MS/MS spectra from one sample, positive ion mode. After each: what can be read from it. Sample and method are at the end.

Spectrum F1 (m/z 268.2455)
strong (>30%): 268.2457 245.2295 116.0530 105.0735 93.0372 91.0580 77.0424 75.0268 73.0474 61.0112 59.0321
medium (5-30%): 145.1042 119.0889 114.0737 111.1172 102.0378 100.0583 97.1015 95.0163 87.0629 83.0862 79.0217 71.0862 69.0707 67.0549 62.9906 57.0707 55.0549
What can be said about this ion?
No annotation. RT 12.4 min.

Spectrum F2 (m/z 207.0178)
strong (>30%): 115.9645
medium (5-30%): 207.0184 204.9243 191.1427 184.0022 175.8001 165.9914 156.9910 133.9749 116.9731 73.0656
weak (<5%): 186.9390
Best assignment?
Likely inorganic or metal-containing ion. (p = 0.80). RT 12.7 min.

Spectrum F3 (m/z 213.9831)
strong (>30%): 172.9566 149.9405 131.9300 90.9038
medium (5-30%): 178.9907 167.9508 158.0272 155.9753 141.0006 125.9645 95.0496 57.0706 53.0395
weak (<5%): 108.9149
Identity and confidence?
Likely inorganic or metal-containing ion. A better scan would help confirm this. (p = 0.78). RT 12.4 min.

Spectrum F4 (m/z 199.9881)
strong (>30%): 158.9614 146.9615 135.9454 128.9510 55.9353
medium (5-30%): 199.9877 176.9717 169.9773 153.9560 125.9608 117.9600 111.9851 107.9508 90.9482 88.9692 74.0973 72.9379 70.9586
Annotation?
Likely inorganic or metal-containing ion. (p = 0.80). RT 12.8 min.

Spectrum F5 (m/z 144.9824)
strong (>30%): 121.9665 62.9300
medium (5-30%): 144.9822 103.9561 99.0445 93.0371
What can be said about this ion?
Likely inorganic or metal-containing ion. (p = 0.80). RT 12.6 min.

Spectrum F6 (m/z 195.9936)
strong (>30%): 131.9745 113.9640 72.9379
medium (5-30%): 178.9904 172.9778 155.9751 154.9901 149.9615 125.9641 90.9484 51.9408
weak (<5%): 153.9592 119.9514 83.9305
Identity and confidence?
Likely inorganic or metal-containing ion. (p = 0.80). RT 12.3 min.

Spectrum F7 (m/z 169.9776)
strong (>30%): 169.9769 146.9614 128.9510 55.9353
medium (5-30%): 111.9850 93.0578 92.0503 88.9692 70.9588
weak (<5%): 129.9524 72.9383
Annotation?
Likely inorganic or metal-containing ion. (p = 0.80). RT 12.6 min.

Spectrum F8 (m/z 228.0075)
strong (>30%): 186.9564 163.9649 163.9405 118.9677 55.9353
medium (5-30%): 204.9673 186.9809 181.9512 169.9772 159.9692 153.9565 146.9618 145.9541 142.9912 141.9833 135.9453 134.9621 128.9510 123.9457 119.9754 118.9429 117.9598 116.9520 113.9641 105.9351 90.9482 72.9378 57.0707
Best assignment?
Likely inorganic or metal-containing ion. (p = 0.80). RT 12.4 min.

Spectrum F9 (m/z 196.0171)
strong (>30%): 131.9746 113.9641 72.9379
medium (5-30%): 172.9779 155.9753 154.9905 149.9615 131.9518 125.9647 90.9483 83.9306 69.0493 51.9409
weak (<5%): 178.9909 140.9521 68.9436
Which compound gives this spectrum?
Likely inorganic or metal-containing ion. (p = 0.80). RT 12.6 min.

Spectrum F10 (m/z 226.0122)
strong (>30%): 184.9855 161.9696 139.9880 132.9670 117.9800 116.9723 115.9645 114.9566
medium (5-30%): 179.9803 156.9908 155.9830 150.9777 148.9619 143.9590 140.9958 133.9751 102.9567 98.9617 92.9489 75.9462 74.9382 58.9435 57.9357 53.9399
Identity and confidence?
Likely inorganic or metal-containing ion. (p = 0.80). RT 12.7 min.

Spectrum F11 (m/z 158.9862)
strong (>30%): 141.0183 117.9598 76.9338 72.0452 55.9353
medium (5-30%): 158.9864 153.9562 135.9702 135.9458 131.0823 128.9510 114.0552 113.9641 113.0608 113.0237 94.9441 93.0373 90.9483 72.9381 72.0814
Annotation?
Not annotated. RT 12.5 min.

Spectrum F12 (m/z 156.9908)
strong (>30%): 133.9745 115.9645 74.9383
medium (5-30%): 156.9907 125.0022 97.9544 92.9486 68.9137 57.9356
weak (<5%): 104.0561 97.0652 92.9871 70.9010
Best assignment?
Likely inorganic or metal-containing ion. (p = 0.80). RT 12.4 min.

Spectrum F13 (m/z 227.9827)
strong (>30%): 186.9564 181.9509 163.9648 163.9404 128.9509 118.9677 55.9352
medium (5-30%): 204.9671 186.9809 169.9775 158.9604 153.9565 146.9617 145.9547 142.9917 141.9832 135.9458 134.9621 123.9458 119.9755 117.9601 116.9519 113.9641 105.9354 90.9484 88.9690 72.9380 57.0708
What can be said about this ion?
Likely inorganic or metal-containing ion. (p = 0.80). RT 12.3 min.

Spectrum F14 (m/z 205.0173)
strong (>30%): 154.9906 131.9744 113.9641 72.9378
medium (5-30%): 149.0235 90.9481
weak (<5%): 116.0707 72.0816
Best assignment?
Likely inorganic or metal-containing ion. (p = 0.80). RT 12.4 min.

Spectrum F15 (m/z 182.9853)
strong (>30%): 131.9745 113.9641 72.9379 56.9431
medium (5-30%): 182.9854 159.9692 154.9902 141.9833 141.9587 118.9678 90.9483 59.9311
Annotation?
Likely inorganic or metal-containing ion. (p = 0.80). RT 12.3 min.

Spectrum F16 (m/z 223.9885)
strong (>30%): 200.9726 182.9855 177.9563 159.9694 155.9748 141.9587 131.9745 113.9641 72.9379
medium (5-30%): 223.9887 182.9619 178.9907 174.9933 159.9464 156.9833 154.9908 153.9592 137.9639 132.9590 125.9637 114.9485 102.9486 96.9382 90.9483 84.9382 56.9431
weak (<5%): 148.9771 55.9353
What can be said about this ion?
Likely inorganic or metal-containing ion. (p = 0.80). RT 12.7 min.

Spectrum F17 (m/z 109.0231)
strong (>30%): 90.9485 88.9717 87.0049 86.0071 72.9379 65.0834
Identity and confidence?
Likely inorganic or metal-containing ion. A better scan would help confirm this. (p = 0.71). RT 12.6 min.

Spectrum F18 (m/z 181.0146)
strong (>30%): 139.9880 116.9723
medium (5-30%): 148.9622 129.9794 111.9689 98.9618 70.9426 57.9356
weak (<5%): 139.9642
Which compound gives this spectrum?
Likely inorganic or metal-containing ion. (p = 0.80). RT 12.4 min.

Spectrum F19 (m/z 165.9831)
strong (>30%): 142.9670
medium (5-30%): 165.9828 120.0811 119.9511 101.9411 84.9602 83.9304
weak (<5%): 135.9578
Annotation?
Likely inorganic or metal-containing ion. (p = 0.80). RT 12.5 min.

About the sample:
MS platform: Q Exactive
Preparation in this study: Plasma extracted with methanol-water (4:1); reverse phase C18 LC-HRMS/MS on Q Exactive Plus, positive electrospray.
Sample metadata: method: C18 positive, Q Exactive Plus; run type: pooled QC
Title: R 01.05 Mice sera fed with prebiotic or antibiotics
